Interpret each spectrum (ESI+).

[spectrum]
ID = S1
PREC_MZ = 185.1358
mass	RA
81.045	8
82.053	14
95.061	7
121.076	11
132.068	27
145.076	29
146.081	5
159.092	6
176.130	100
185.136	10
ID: No confident match or formula. It comes off at 355 s.

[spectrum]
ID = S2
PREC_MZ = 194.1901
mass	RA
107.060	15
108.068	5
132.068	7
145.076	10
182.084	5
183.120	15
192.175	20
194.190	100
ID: Best ion formula, uncertain: C13H24N+. It comes off at 316 s.

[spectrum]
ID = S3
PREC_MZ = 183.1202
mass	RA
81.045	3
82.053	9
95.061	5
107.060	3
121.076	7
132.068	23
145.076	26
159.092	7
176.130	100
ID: Unassigned. It comes off at 362 s.

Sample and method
Source: Lamellodysidea (sponge)
Material: frozen sponge tissue
Extract: dichloromethane-methanol (1:1)
Setting: Solomon Islands
Method: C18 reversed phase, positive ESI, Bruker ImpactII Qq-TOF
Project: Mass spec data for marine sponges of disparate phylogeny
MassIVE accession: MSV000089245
